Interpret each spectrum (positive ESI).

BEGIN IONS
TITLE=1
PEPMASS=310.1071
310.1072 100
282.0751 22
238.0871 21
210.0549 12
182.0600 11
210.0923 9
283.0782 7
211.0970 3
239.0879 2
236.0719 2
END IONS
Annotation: Losses from the precursor: C2H4 to 282.0751. Assigned ions: 282.0751 C16H12NO4+, 238.0871 C15H12NO2+, 210.0923 C14H12NO+, 210.0549 C13H8NO2+, 182.0600 C12H8NO+. Best ion formula, uncertain: C18H16NO4+. Eluted at 3.0 min.

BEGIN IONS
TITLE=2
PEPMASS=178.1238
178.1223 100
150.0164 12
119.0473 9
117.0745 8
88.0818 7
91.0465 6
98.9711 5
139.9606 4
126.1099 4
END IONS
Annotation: Best ion formula, uncertain: C11H16NO+. This scan alone may not settle the call. Eluted at 3.0 min.

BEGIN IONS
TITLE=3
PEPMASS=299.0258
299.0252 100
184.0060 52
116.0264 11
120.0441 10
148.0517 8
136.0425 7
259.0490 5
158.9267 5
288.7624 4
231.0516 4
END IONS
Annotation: Peaks explained: 184.0060 C7H6NO3S+, 120.0441 C7H6NO+. C10H11N4O3S2+; most likely C10H10N4O3S2 as [M+H]+. No structure assigned. Eluted at 3.0 min.
Possible structures for C10H10N4O3S2 [M+H]+ (probability): 0.14 Cc1nnc(NS(=O)(=O)c2ccc(NC=O)cc2)s1 (in silico) | 0.05 4-[(5-methyl-1,3,4-thiadiazol-2-yl)sulfamoyl]benzamide, Cc1nnc(NS(=O)(=O)c2ccc(C(N)=O)cc2)s1 | 0.81 not listed

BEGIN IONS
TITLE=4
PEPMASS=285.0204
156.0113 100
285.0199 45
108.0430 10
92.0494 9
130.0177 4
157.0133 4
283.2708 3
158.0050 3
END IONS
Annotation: Likely Sulfachloropyridazine, Nc1ccc(S(=O)(=O)Nc2ccc(Cl)nn2)cc1 (C10H9ClN4O2S, [M+H]+). Eluted at 3.1 min.
Possible structures for C10H9ClN4O2S [M+H]+ (probability): 0.89 Sulfachloropyridazine, Nc1ccc(S(=O)(=O)Nc2ccc(Cl)nn2)cc1 | 0.04 Sulfaclozine, Nc1ccc(S(=O)(=O)Nc2cncc(Cl)n2)cc1 | 0.07 not listed

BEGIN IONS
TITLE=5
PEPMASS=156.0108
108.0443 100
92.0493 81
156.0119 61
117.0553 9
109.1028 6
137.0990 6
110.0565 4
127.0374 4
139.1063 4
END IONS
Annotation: Assigned ions: 108.0443 C6H6NO+, 92.0493 C6H6N+. Likely Sulfanilic acid, Nc1ccc(S(=O)(=O)O)cc1 (C6H7NO3S, [M+H-H2O]+). Eluted at 3.1 min.
Possible structures for C6H7NO3S [M+H-H2O]+ (probability): 0.85 Sulfanilic acid, Nc1ccc(S(=O)(=O)O)cc1 | 0.15 not listed

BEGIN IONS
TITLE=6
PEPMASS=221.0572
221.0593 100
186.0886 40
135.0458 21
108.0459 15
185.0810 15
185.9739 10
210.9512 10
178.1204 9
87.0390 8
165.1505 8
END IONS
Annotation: Losses from the precursor: HCl to 185.0810. Best ion formula, uncertain: C10H10ClN4+. This scan alone may not settle the call. Eluted at 3.2 min.

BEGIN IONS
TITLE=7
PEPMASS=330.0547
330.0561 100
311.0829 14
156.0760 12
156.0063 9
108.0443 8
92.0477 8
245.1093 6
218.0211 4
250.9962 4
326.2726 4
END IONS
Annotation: Best ion formula, uncertain: C15H12N3O4S+. This scan alone may not settle the call. Eluted at 3.7 min.

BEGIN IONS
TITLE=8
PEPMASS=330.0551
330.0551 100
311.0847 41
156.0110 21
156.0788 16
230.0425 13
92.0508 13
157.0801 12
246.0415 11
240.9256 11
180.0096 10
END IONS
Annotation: Best ion formula, uncertain: C15H12N3O4S+. This scan alone may not settle the call. Eluted at 3.7 min.

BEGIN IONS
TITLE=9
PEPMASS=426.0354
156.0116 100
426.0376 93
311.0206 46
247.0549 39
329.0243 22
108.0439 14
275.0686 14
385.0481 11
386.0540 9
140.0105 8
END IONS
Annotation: Candidate ion formulas, none certain: C12H17N3O10PS+ (score 0.13, explains 84%). Eluted at 3.7 min.

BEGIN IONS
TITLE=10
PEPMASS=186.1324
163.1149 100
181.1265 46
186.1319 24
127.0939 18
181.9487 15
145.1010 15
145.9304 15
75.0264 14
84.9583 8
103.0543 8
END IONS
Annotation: Not annotated. Eluted at 3.8 min.

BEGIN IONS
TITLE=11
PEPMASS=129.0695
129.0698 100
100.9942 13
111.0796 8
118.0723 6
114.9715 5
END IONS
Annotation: Best ion formula, uncertain: C10H9+. Eluted at 3.8 min.

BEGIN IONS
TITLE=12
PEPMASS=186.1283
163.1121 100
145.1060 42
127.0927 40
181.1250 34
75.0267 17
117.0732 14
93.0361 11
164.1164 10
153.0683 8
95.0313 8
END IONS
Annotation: No confident match or formula. Eluted at 4.1 min.

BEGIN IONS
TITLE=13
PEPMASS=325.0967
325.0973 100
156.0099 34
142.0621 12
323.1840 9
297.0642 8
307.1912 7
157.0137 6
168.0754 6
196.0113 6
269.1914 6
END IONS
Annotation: Losses from the precursor: C2H4 to 297.0642. C13H17N4O4S+; most likely C13H16N4O4S as [M+H]+. No structure assigned. Eluted at 4.1 min.

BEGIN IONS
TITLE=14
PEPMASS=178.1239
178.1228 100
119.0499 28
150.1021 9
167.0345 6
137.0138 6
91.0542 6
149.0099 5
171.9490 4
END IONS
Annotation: Losses from the precursor: C3H9N to 119.0499. Best ion formula, uncertain: C11H16NO+. This scan alone may not settle the call. Eluted at 4.2 min.

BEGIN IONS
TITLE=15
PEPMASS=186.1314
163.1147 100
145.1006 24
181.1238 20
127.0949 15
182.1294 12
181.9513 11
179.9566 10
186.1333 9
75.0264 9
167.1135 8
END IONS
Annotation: No confident match or formula. Eluted at 4.2 min.

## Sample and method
Study organism: Homo sapiens
Acquired on: maXis
Study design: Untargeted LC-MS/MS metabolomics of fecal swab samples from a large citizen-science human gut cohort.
Title: AmericanGut3K dataset
